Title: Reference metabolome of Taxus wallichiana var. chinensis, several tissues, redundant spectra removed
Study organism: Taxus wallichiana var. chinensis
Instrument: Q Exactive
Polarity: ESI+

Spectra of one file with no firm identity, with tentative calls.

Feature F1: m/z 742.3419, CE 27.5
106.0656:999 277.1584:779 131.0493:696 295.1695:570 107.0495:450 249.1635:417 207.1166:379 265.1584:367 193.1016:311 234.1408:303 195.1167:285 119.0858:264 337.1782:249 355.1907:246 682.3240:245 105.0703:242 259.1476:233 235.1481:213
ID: Small ions: 119.0858 C9H11+, 107.0495 C7H7O+, 106.0656 C7H8N+, 105.0703 C8H9+. Formula candidates: C37H53NNaO13+ 0.10.

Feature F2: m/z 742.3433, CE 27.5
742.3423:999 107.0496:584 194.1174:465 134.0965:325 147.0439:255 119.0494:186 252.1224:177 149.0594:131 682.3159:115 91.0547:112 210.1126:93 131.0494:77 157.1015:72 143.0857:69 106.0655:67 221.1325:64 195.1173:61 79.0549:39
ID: Ion formula probably C39H52NO13+.
Peak formulas, by exact mass: 742.3423: precursor | 252.1224: C13H18NO4+ | 221.1325: C17H17+ | 210.1126: C11H16NO3+ | 195.1173: C15H15+ | 194.1174: C11H16NO2+ | 157.1015: C12H13+ | 149.0594: C9H9O2+ | 147.0439: C9H7O2+ | 143.0857: C11H11+ | 134.0965: C9H12N+ | 131.0494: C9H7O+ | 119.0494: C8H7O+ | 107.0496: C7H7O+ | 106.0655: C7H8N+ | 91.0547: C7H7+ | 79.0549: C6H7+
Structure candidates for C39H51NO13 [M+H]+, most likely first: taxezopidine N, C=C1C(OC(=O)CC(c2ccccc2)N(C)C)CC(OC(C)=O)C2(C)C(OC(C)=O)C(OC(C)=O)C3(O)C4(C)OCC3(C)C(CC4=O)C(OC(C)=O)C12: 0.10 | other: 0.90

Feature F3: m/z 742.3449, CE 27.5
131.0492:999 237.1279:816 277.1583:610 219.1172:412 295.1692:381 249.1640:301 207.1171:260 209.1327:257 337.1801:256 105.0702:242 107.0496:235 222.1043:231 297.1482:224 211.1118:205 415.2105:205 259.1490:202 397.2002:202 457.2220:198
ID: Small ions: 107.0496 C7H7O+, 105.0702 C8H9+. Formula candidates: C39H52NO13+ 0.10.

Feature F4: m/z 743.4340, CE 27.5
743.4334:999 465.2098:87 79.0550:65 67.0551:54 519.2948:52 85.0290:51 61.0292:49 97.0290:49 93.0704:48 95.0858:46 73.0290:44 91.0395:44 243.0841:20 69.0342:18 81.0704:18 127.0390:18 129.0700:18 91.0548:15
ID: Small ions: 129.0700 C10H9+, 127.0390 C6H7O3+, 97.0290 C5H5O2+, 95.0858 C7H11+, 93.0704 C7H9+, 91.0395 C3H7O3+, 81.0704 C6H9+.

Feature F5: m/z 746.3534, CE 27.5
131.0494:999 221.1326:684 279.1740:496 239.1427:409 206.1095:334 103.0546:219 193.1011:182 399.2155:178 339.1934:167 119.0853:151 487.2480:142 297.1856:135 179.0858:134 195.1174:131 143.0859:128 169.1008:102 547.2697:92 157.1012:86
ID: Ion formula probably C42H52NO11+.
Peak formulas, by exact mass: 547.2697: C33H39O7+ | 487.2480: C31H35O5+ | 297.1856: C20H25O2+ | 279.1740: C20H23O+ | 239.1427: C17H19O+ | 221.1326: C17H17+ | 206.1095: C16H14+• | 195.1174: C15H15+ | 193.1011: C15H13+ | 179.0858: C14H11+ | 169.1008: C13H13+ | 157.1012: C12H13+ | 143.0859: C11H11+ | 131.0494: C9H7O+ | 119.0853: C9H11+ | 103.0546: C8H7+
Structure candidates for C42H48O11 [M+NH4]+, most likely first: Taxuspine A, C=C1C(OC(=O)C=Cc2ccccc2)CC(OC(C)=O)C2(C)C1CC1(C(C)(C)O)CC(OC(C)=O)C(C)=C1C(OC(=O)c1ccccc1)C2OC(C)=O: 0.20 | C=C1C(OC(C)=O)CC(OC(C)=O)C2(C)C1CC1(C(C)(C)O)CC(OC(=O)C=Cc3ccccc3)C(C)=C1C(OC(=O)c1ccccc1)C2OC(C)=O: 0.05 | other: 0.75

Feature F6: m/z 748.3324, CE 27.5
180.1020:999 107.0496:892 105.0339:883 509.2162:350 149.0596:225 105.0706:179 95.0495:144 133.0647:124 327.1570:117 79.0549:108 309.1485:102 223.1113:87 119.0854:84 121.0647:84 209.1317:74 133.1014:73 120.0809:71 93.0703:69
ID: C41H50NO12+; most likely C41H49NO12 as [M+H]+. No structure assigned.
Peak formulas, by exact mass: 509.2162: C29H33O8+ | 309.1485: C20H21O3+ | 223.1113: C16H15O+ | 209.1317: C16H17+ | 180.1020: C10H14NO2+ | 149.0596: C9H9O2+ | 133.1014: C10H13+ | 133.0647: C9H9O+ | 121.0647: C8H9O+ | 120.0809: C8H10N+ | 119.0854: C9H11+ | 107.0496: C7H7O+ | 105.0706: C8H9+ | 105.0339: C7H5O+ | 95.0495: C6H7O+ | 93.0703: C7H9+ | 79.0549: C6H7+
Structure candidates for C41H49NO12 [M+H]+, most likely first: CC(=O)OC1C(=O)C2(C)C(O)CC3OCC3(OC(C)=O)C2C(C)C2(O)CC(OC(=O)C(O)C(NC(=O)c3ccccc3)c3ccccc3)C(C)=C1C2(C)C: 0.29 | C=C(C)OC1C(=O)C2(C)C(O)CC3OCC3(OC(C)=O)C2C(O)C2(O)CC(OC(=O)C(O)C(NC(=O)c3ccccc3)c3ccccc3)C(C)=C1C2(C)C: 0.11 | CC(=O)NC(c1ccccc1)C(O)C(=O)OC1CC2(O)C(OC(=O)c3ccccc3)C3C4(OC(C)=O)COC4CC(O)C3(C)C(=O)C(C)C(=C1C)C2(C)C: 0.07 | other: 0.53

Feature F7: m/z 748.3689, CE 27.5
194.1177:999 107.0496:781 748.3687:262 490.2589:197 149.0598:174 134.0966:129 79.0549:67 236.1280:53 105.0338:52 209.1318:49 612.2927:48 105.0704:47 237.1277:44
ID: Formula candidates: C42H54NO11+ 0.51. The first would be C42H53NO11 as [M+H]+. If C42H54NO11+: fragments: 490.2589 C30H36NO5+, 237.1277 C17H17O+, 236.1280 C13H18NO3+, 209.1318 C16H17+, 194.1177 C11H16NO2+, 149.0598 C9H9O2+, 134.0966 C9H12N+, 107.0496 C7H7O+, 105.0704 C8H9+, 105.0338 C7H5O+, 79.0549 C6H7+.

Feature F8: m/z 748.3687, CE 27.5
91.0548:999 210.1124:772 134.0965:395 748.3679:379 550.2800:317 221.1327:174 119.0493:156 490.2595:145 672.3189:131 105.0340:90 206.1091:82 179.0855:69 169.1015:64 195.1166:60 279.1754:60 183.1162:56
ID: Small ions: 169.1015 C13H13+, 134.0965 C9H12N+, 91.0548 C7H7+. Possible markers: 91.0548 (benzyl or tropylium). Formula candidates: C42H54NO11+ 0.44.

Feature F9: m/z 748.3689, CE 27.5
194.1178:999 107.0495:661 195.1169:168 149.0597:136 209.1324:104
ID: Formula candidates: C42H54NO11+ 0.58. The first would be C42H53NO11 as [M+H]+. If C42H54NO11+: main product ions: 209.1324 C16H17+, 195.1169 C15H15+, 194.1178 C11H16NO2+, 149.0597 C9H9O2+, 107.0495 C7H7O+.

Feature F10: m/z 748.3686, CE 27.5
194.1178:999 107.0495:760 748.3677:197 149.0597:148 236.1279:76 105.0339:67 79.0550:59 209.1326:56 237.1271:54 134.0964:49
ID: Small ions: 107.0495 C7H7O+. Formula candidates: C42H54NO11+ 0.40.

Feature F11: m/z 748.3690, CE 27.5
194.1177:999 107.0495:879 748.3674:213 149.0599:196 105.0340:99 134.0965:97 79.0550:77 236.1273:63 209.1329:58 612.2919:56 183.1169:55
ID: Small ions: 134.0965 C9H12N+, 107.0495 C7H7O+.

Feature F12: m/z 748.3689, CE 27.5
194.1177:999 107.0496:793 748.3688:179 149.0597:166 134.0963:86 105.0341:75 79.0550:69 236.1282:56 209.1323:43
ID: Small ions: 134.0963 C9H12N+, 107.0496 C7H7O+.

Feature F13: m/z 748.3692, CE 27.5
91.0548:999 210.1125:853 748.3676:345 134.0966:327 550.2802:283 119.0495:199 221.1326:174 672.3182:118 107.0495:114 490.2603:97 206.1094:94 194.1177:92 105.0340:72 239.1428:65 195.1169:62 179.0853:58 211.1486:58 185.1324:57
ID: Small ions: 134.0966 C9H12N+, 107.0495 C7H7O+.

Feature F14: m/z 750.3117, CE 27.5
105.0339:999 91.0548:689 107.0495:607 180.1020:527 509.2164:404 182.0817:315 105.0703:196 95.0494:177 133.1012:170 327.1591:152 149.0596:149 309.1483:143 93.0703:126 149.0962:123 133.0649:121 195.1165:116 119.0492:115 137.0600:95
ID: [M+H]+ of C40H47NO13; a weak lead is 3'-N-debenzoyltaxol, CC(=O)OC1C(=O)C2(C)C(O)CC3OCC3(OC(C)=O)C2C(OC(=O)c2ccccc2)C2(O)CC(OC(=O)C(O)C(N)c3ccccc3)C(C)=C1C2(C)C or something close to it.
Peak formulas, by exact mass: 509.2164: C29H33O8+ | 327.1591: C20H23O4+ | 309.1483: C20H21O3+ | 195.1165: C15H15+ | 182.0817: C9H12NO3+ | 180.1020: C10H14NO2+ | 149.0962: C10H13O+ | 149.0596: C9H9O2+ | 137.0600: C8H9O2+ | 133.1012: C10H13+ | 133.0649: C9H9O+ | 119.0492: C8H7O+ | 107.0495: C7H7O+ | 105.0703: C8H9+ | 105.0339: C7H5O+ | 95.0494: C6H7O+ | 93.0703: C7H9+ | 91.0548: C7H7+
Structure candidates for C40H47NO13 [M+H]+, most likely first: 3'-N-debenzoyltaxol, CC(=O)OC1C(=O)C2(C)C(O)CC3OCC3(OC(C)=O)C2C(OC(=O)c2ccccc2)C2(O)CC(OC(=O)C(O)C(N)c3ccccc3)C(C)=C1C2(C)C: 0.12 | other: 0.88

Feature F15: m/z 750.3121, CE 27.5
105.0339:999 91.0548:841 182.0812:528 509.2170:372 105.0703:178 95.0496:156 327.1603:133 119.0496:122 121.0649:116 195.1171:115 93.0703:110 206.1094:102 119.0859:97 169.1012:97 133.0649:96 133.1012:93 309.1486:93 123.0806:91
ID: [M+H]+ of C40H47NO13; a weak lead is 3'-N-debenzoyltaxol, CC(=O)OC1C(=O)C2(C)C(O)CC3OCC3(OC(C)=O)C2C(OC(=O)c2ccccc2)C2(O)CC(OC(=O)C(O)C(N)c3ccccc3)C(C)=C1C2(C)C or something close to it.
Peak formulas, by exact mass: 509.2170: C29H33O8+ | 327.1603: C20H23O4+ | 309.1486: C20H21O3+ | 206.1094: C16H14+• | 195.1171: C15H15+ | 182.0812: C9H12NO3+ | 169.1012: C13H13+ | 133.1012: C10H13+ | 133.0649: C9H9O+ | 123.0806: C8H11O+ | 121.0649: C8H9O+ | 119.0859: C9H11+ | 119.0496: C8H7O+ | 105.0703: C8H9+ | 105.0339: C7H5O+ | 95.0496: C6H7O+ | 93.0703: C7H9+ | 91.0548: C7H7+
Structure candidates for C40H47NO13 [M+H]+, most likely first: 3'-N-debenzoyltaxol, CC(=O)OC1C(=O)C2(C)C(O)CC3OCC3(OC(C)=O)C2C(OC(=O)c2ccccc2)C2(O)CC(OC(=O)C(O)C(N)c3ccccc3)C(C)=C1C2(C)C: 0.13 | other: 0.87

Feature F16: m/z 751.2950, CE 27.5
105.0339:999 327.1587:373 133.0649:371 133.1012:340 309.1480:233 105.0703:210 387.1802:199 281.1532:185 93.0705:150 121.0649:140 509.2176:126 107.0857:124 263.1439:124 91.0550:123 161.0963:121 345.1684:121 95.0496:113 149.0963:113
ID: Small ions: 149.0963 C10H13O+, 133.1012 C10H13+, 121.0649 C8H9O+, 107.0857 C8H11+, 105.0703 C8H9+, 95.0496 C6H7O+.

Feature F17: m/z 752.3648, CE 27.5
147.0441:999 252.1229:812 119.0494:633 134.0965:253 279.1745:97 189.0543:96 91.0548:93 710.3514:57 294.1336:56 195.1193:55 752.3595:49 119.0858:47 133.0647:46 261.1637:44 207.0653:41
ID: Small ions: 134.0965 C9H12N+, 91.0548 C7H7+. Formula candidates: C41H54NO12+ 0.46.

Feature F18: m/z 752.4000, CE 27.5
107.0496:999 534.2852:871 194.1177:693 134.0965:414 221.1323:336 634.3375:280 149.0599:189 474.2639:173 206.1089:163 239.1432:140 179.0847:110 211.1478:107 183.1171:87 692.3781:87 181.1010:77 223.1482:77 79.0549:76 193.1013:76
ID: Small ions: 134.0965 C9H12N+, 107.0496 C7H7O+. Formula candidates: C42H58NO11+ 0.43.

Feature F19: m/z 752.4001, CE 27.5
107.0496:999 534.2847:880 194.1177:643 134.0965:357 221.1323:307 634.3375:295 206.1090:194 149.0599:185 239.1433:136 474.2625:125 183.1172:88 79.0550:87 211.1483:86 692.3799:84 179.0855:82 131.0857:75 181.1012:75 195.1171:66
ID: Small ions: 134.0965 C9H12N+, 131.0857 C10H11+, 107.0496 C7H7O+. Formula candidates: C42H58NO11+ 0.48.

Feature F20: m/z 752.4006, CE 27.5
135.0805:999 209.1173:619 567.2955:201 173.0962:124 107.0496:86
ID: C42H58NO11+; most likely C42H54O11 as [M+NH4]+. No structure assigned.
Peak formulas, by exact mass: 567.2955: C33H43O8+ | 209.1173: C12H17O3+ | 173.0962: C12H13O+ | 135.0805: C9H11O+ | 107.0496: C7H7O+
Structure candidates for C42H54O11 [M+NH4]+, most likely first: CC(C)(c1ccc(OCC(O)CO)cc1)c1ccc(OCC(O)COCC(O)COc2ccc(C(C)(C)c3ccc(OCC(O)CO)cc3)cc2)cc1 (in silico): 0.15 | CC(C)(c1ccc(OCC(O)CO)cc1)c1ccc(OCC(O)COC(CO)COc2ccc(C(C)(C)c3ccc(OCC(O)CO)cc3)cc2)cc1: 0.07 | other: 0.78

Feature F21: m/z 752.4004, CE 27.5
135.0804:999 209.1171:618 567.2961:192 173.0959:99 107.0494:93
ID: C42H58NO11+; most likely C42H54O11 as [M+NH4]+. No structure assigned.
Peak formulas, by exact mass: 567.2961: C33H43O8+ | 209.1171: C12H17O3+ | 173.0959: C12H13O+ | 135.0804: C9H11O+ | 107.0494: C7H7O+
Structure candidates for C42H54O11 [M+NH4]+, most likely first: CC(C)(c1ccc(OCC(O)CO)cc1)c1ccc(OCC(O)COCC(O)COc2ccc(C(C)(C)c3ccc(OCC(O)CO)cc3)cc2)cc1 (in silico): 0.15 | CC(C)(c1ccc(OCC(O)CO)cc1)c1ccc(OCC(O)COC(CO)COc2ccc(C(C)(C)c3ccc(OCC(O)CO)cc3)cc2)cc1: 0.07 | other: 0.78

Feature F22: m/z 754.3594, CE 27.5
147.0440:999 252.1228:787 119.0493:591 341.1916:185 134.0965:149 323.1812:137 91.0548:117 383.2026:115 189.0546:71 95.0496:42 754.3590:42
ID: Ion formula probably C44H52NO10+.
Peak formulas, by exact mass: 754.3590: precursor | 252.1228: C13H18NO4+ | 189.0546: C11H9O3+ | 147.0440: C9H7O2+ | 134.0965: C9H12N+ | 119.0493: C8H7O+ | 95.0496: C6H7O+ | 91.0548: C7H7+

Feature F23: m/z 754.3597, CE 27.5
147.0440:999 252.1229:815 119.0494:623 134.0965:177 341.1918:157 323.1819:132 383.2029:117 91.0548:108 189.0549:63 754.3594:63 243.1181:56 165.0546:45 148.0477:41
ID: Ion formula probably C44H52NO10+.
Peak formulas, by exact mass: 754.3594: precursor | 252.1229: C13H18NO4+ | 189.0549: C11H9O3+ | 165.0546: C9H9O3+ | 147.0440: C9H7O2+ | 134.0965: C9H12N+ | 119.0494: C8H7O+ | 91.0548: C7H7+

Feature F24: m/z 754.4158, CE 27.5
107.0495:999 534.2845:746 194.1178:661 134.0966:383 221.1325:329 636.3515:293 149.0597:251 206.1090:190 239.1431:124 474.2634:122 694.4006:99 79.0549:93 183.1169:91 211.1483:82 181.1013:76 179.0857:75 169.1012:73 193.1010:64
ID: Formula candidates: C42H60NO11+ 0.53. The first would be C42H59NO11 as [M+H]+. If C42H60NO11+: assigned ions: 534.2845 C32H40NO6+, 474.2634 C30H36NO4+, 239.1431 C17H19O+, 221.1325 C17H17+, 211.1483 C16H19+, 194.1178 C11H16NO2+, 193.1010 C15H13+, 183.1169 C14H15+, 181.1013 C14H13+, 179.0857 C14H11+, 169.1012 C13H13+, 149.0597 C9H9O2+, 134.0966 C9H12N+, 107.0495 C7H7O+, 79.0549 C6H7+.

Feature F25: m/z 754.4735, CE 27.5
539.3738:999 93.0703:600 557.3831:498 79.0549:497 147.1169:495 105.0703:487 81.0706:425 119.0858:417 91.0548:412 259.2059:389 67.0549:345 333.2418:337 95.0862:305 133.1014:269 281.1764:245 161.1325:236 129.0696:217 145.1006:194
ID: Small ions: 161.1325 C12H17+, 147.1169 C11H15+, 133.1014 C10H13+, 129.0696 C10H9+, 119.0858 C9H11+, 105.0703 C8H9+, 93.0703 C7H9+.
